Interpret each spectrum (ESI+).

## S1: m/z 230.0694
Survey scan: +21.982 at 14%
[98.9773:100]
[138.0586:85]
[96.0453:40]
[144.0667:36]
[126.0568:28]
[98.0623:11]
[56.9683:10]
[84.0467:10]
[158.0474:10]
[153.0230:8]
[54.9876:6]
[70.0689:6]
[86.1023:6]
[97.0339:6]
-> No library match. Tentative formulas, best first: C6H16NO6S+ (67% of fragment height). Fragments with one fitting formula: 98.0623 C5H8NO+. Retention 4.1 min.

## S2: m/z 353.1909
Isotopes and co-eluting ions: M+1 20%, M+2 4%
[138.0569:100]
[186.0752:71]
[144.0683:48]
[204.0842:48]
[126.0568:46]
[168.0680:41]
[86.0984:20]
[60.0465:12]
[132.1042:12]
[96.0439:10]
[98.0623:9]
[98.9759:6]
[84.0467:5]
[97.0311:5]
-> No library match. No formula scored well. Fragments with one fitting formula: 132.1042 C6H14NO2+, 98.0623 C5H8NO+, 86.0984 C5H12N+. Possible markers: 86.0984 (leucine or isoleucine immonium). Retention 4.1 min.

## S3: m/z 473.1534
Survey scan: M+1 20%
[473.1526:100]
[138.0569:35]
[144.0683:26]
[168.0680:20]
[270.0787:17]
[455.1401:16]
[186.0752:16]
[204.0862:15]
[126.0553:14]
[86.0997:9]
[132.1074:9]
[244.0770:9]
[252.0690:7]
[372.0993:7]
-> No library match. Tentative formulas, best first: C25H24F3N2O2S+ (89% of fragment height). Mass differences fit C8H13NO5 to 270.0787. Retention 4.1 min.

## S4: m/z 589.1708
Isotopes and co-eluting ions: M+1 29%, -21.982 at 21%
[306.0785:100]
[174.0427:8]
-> Tentative composition C20H26N10NaO10+. Retention 4.1 min.

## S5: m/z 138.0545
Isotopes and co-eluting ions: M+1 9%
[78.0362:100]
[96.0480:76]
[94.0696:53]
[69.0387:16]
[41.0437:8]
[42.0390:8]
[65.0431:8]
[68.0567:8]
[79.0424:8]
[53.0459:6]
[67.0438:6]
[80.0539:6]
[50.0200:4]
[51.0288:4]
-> Ion formula C7H8NO2+; adduct and structure open. Possibly formed in the source. Some main peaks are unassigned, so the spectrum may be mixed. Retention 4.1 min.

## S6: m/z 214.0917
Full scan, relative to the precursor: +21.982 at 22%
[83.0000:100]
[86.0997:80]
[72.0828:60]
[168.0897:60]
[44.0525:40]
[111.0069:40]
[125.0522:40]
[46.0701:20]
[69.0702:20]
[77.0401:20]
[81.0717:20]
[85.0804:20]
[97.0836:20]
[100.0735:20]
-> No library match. No formula scored well. Fragments with one fitting formula: 81.0717 C6H9+, 77.0401 C6H5+, 72.0828 C4H10N+, 69.0702 C5H9+. Retention 4.1 min.

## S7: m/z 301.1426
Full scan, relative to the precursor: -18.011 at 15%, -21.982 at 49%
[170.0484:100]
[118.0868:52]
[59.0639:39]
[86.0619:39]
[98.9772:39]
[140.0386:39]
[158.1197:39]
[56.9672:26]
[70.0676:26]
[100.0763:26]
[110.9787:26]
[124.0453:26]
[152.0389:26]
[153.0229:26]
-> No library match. No formula scored well. Fragments with one fitting formula: 118.0868 C5H12NO2+, 86.0619 C4H8NO+. Retention 4.1 min.

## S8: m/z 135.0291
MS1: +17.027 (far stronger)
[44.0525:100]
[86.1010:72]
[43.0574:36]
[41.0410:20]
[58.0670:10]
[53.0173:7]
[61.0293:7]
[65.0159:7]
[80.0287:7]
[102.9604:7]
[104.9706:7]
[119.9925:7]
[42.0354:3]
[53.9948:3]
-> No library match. No formula scored well. Fragments with one fitting formula: 61.0293 C2H5O2+. Retention 4.1 min.

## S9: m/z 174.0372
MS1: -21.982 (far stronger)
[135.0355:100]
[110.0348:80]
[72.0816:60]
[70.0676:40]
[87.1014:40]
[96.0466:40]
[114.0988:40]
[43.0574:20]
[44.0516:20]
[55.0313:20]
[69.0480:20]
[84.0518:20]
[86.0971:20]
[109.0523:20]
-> Ion formula C5H5N5NaO+; adduct and structure open. Another ion of the same compound would help confirm this. Some main peaks are unassigned, so the spectrum may be mixed. Retention 4.1 min.

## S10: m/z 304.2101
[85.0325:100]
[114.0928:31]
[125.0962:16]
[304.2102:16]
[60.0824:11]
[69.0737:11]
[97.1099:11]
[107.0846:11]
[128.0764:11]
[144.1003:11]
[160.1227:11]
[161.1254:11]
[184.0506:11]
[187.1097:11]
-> Tentative composition C15H30NO5+. Some main peaks are unassigned, so the spectrum may be mixed. Retention 4.1 min.

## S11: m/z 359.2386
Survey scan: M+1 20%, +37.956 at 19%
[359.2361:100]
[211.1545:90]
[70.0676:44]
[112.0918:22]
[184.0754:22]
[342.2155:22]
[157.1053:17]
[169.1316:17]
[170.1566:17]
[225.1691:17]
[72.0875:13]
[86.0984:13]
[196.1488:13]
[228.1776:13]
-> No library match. No formula scored well. Mass differences fit NH3 to 342.2155. Fragments with one fitting formula: 170.1566 C10H20NO+, 86.0984 C5H12N+. Retention 4.1 min.

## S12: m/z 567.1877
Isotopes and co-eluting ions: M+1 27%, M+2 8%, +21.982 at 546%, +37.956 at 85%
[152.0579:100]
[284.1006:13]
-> Tentative composition C20H27N10O10+. Another ion of the same compound would help confirm this. Retention 4.1 min.

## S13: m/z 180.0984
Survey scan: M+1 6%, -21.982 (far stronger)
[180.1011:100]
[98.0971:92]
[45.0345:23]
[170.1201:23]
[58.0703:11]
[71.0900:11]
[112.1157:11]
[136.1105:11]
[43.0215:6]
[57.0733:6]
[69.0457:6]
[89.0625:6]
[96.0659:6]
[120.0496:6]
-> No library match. No formula scored well. Mass differences fit CO2 to 136.1105. Fragments with one fitting formula: 98.0971 C6H12N+, 45.0345 C2H5O+. Retention 4.1 min.

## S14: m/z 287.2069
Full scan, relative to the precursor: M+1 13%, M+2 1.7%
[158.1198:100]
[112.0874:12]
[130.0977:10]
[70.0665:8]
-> Tentative composition C13H27N4O3+. Retention 4.1 min.
Fragment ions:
  70.0665 = C4H8N+
  112.0874 = C5H10N3+
  130.0977 = C5H12N3O+
  158.1198 = C8H16NO2+

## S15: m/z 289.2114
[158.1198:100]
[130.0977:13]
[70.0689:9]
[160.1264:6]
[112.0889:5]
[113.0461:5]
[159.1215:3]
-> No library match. Tentative formulas, best first: C14H29N2O4+ (47% of fragment height). Retention 4.1 min.

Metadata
Organism: Haliotis discus hannai
Mass spectrometer: ABI Sciex 5600 TripleTOF
This injection: treatment: 31 °C acute heat for 3 hours; material: hepatopancreas; method: positive ion mode, HILIC; acclimation: 30 °C for 62 days; heat exposure: group H exposure to 31°C for 3hours; chromatography: HILIC; Acquity UPLC BEH Amide (100 x 2.1mm, 1.7µm)
Data set: Metabolomics Adaptation of Juvenile Pacific Abalone Haliotis discus hannai to Heat Stress
